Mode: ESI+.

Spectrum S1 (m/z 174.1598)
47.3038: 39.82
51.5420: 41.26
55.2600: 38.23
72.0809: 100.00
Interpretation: Best ion formula, uncertain: C8H20N3O+. This scan alone may not settle the call. Some main peaks are unassigned, so the spectrum may be mixed. tR 13.7 min. Collision energy 50.

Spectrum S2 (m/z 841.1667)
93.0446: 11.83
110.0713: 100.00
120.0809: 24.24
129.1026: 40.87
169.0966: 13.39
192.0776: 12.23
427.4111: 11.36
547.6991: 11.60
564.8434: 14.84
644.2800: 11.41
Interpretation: Fragments with one fitting formula: 169.0966 C8H13N2O2+, 129.1026 C6H13N2O+, 120.0809 C8H10N+, 110.0713 C5H8N3+, 93.0446 C5H5N2+. Commonly read as 120.0809 (phenylalanine immonium), 110.0713 (histidine immonium), though other structures fit. The spectrum may be mixed. tR 13.7 min. Collision energy 50.

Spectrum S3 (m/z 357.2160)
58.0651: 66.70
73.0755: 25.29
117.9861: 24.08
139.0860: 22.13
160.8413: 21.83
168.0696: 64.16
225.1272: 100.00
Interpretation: Fragments with one fitting formula: 73.0755 C3H9N2+, 58.0651 C3H8N+. tR 13.7 min. Collision energy 50.

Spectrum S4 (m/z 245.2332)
52.9976: 57.23
100.0757: 100.00 <C5H10NO+>
112.1125: 83.45 <C7H14N+>
222.7992: 54.20
Interpretation: Tentatively N1-acetylspermine, CC(=O)NCCCNCCCCNCCCN (C12H28N4O, [M+H]+). This scan alone may not settle the call. Confidence 0.64. tR 13.8 min. Collision energy 50.
Structure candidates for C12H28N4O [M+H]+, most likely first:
  0.64 N1-acetylspermine, CC(=O)NCCCNCCCCNCCCN
  0.36 something else

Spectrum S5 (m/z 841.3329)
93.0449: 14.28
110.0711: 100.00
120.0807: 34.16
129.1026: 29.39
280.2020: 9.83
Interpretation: Fragments with one fitting formula: 129.1026 C6H13N2O+, 120.0807 C8H10N+, 110.0711 C5H8N3+, 93.0449 C5H5N2+. Commonly read as 120.0807 (phenylalanine immonium), 110.0711 (histidine immonium), though other structures fit. The spectrum may be mixed. tR 13.8 min. Collision energy 50.

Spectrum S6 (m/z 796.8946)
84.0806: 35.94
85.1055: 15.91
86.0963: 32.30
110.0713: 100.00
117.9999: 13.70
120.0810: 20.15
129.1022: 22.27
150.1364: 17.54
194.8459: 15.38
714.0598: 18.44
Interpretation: Fragments with one fitting formula: 129.1022 C6H13N2O+, 120.0810 C8H10N+, 110.0713 C5H8N3+, 86.0963 C5H12N+, 84.0806 C5H10N+. Commonly read as 120.0810 (phenylalanine immonium), 110.0713 (histidine immonium), 86.0963 (leucine or isoleucine immonium), though other structures fit. The spectrum may be mixed. tR 13.8 min. Collision energy 50.

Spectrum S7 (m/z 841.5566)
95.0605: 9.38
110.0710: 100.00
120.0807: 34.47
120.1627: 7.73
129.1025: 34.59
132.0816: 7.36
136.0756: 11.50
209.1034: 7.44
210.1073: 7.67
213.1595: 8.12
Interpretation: Fragments with one fitting formula: 136.0756 C8H10NO+, 129.1025 C6H13N2O+, 120.0807 C8H10N+, 110.0710 C5H8N3+, 95.0605 C5H7N2+. Commonly read as 120.0807 (phenylalanine immonium), 110.0710 (histidine immonium), though other structures fit. tR 13.8 min. Collision energy 50.

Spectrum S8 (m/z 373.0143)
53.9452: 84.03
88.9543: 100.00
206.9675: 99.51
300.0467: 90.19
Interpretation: Reads as inorganic or metal-containing ion. Confidence 0.65. tR 13.8 min. Collision energy 50.

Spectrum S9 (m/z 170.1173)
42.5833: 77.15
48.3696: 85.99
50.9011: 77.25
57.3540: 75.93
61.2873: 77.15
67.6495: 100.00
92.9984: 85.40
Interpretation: The ion is C9H16NO2+. This scan alone may not settle the call. Some main peaks are unassigned, so the spectrum may be mixed. tR 13.9 min. Collision energy 50.

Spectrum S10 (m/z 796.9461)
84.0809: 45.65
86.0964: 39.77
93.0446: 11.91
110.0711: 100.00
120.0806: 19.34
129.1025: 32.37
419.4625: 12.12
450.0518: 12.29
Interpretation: Fragments with one fitting formula: 129.1025 C6H13N2O+, 120.0806 C8H10N+, 110.0711 C5H8N3+, 93.0446 C5H5N2+, 86.0964 C5H12N+, 84.0809 C5H10N+. Commonly read as 120.0806 (phenylalanine immonium), 110.0711 (histidine immonium), 86.0964 (leucine or isoleucine immonium), though other structures fit. The spectrum may be mixed. tR 13.9 min. Collision energy 50.

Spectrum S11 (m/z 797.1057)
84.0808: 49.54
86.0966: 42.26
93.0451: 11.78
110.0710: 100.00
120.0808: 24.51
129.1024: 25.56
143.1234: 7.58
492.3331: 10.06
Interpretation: Fragments with one fitting formula: 129.1024 C6H13N2O+, 120.0808 C8H10N+, 110.0710 C5H8N3+, 93.0451 C5H5N2+, 86.0966 C5H12N+, 84.0808 C5H10N+. Commonly read as 120.0808 (phenylalanine immonium), 110.0710 (histidine immonium), 86.0966 (leucine or isoleucine immonium), though other structures fit. The spectrum may be mixed. tR 13.9 min. Collision energy 50.

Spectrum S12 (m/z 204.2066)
72.0809: 77.00 <C4H10N+>
79.0900: 34.77
86.0965: 100.00 <C5H12N+>
152.1047: 38.26
Interpretation: Best ion formula, uncertain: C10H26N3O+. Confidence 0.51. tR 14.0 min. Collision energy 50.

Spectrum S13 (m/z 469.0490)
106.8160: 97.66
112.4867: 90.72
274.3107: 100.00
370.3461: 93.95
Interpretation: Best ion formula, uncertain: C11H20N4NaO11P2+. Another ion of the same compound would help confirm this. Some main peaks are unassigned, so the spectrum may be mixed. tR 14.0 min. Collision energy 50.

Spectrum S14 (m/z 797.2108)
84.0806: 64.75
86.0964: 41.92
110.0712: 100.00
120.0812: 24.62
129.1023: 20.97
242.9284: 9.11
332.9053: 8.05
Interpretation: Fragments with one fitting formula: 129.1023 C6H13N2O+, 110.0712 C5H8N3+, 86.0964 C5H12N+, 84.0806 C5H10N+. Commonly read as 110.0712 (histidine immonium), 86.0964 (leucine or isoleucine immonium), 84.0806 (lysine or pipecolate immonium), though other structures fit. The spectrum may be mixed. tR 14.1 min. Collision energy 50.

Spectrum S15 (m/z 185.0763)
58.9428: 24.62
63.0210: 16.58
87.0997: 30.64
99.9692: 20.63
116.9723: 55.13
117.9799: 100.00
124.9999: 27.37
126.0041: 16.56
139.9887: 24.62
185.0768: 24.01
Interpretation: The ion is C5H15NO4P+. The selected precursor is its M+1 isotope peak. The spectrum may be mixed. tR 14.3 min. Collision energy 50.

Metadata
Instrument: Thermo Orbitrap Exploris 240
This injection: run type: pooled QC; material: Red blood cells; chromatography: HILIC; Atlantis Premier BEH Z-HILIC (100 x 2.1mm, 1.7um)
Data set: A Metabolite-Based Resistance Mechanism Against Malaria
